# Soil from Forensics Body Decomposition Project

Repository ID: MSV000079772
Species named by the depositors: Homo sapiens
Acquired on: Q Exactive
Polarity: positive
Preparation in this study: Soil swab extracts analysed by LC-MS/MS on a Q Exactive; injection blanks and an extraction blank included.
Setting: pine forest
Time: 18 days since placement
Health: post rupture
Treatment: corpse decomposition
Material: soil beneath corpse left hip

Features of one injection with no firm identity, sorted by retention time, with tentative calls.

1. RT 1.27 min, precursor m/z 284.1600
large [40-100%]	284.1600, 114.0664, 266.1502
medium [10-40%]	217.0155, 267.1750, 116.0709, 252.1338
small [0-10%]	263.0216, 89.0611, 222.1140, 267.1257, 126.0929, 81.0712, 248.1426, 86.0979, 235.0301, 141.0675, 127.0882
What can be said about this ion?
Precursor loses H2O to 266.1502, CH4O to 252.1338. Low-mass fragments fit 116.0709 C5H10NO2+, 114.0664 C4H8N3O+.

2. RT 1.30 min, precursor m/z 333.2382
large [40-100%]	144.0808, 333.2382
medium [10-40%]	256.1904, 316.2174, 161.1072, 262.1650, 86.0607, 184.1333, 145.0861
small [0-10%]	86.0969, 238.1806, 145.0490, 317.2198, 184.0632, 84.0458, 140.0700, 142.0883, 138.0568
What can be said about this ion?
Tentative formulas, best first: C16H33N2O5+ (score 0.39, explains 66%). Low-mass fragments fit 86.0969 C5H12N+, 86.0607 C4H8NO+.

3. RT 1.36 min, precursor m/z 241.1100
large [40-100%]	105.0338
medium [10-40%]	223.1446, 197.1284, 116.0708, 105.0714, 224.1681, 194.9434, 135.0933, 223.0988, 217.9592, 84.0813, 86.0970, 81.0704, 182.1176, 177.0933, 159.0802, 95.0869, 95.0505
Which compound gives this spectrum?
Precursor loses H2O to 223.0988, CH2O2 + H2O to 177.0933. Low-mass fragments fit 86.0970 C5H12N+, 84.0813 C5H10N+, 81.0704 C6H9+. Commonly read as 86.0970 (leucine or isoleucine immonium), 84.0813 (lysine or pipecolate immonium), though other structures fit.

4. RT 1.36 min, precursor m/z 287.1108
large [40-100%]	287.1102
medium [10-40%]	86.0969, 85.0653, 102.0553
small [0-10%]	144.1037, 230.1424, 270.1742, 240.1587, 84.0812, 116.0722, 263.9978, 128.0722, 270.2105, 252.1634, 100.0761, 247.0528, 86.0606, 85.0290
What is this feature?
Low-mass fragments fit 102.0553 C4H8NO2+, 100.0761 C5H10NO+, 86.0969 C5H12N+, 86.0606 C4H8NO+, 85.0653 C5H9O+, 85.0290 C4H5O2+, 84.0812 C5H10N+. Commonly read as 86.0969 (leucine or isoleucine immonium), 84.0812 (lysine or pipecolate immonium), though other structures fit.

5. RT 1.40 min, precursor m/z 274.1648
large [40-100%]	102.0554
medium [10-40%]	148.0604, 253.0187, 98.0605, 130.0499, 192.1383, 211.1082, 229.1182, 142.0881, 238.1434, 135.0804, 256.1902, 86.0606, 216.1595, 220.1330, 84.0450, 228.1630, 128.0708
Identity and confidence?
Precursor loses 2 H2O to 238.1434, 3 H2O to 220.1330. Low-mass fragments fit 130.0499 C5H8NO3+, 128.0708 C6H10NO2+, 102.0554 C4H8NO2+, 98.0605 C5H8NO+, 86.0606 C4H8NO+, 84.0450 C4H6NO+. Commonly read as 84.0450 (glutamate or glutamine fragment), though other structures fit.

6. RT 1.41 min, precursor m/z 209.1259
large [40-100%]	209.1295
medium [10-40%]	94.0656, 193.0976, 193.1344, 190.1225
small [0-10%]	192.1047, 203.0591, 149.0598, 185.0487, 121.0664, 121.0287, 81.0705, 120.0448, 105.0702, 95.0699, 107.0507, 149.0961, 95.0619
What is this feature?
Low-mass fragments fit 81.0705 C6H9+.

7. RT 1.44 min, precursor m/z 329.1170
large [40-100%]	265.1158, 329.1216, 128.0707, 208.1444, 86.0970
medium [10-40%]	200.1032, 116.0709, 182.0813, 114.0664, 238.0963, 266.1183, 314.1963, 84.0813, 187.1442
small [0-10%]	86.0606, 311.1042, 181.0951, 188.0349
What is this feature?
Low-mass fragments fit 128.0707 C6H10NO2+, 116.0709 C5H10NO2+, 114.0664 C4H8N3O+, 86.0970 C5H12N+, 86.0606 C4H8NO+, 84.0813 C5H10N+. Commonly read as 86.0970 (leucine or isoleucine immonium), though other structures fit.

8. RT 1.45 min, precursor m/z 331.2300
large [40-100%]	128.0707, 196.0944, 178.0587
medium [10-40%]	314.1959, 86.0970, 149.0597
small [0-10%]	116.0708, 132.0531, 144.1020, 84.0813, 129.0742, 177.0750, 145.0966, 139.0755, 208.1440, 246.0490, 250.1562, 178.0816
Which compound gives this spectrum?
Low-mass fragments fit 128.0707 C6H10NO2+, 116.0708 C5H10NO2+, 86.0970 C5H12N+, 84.0813 C5H10N+.
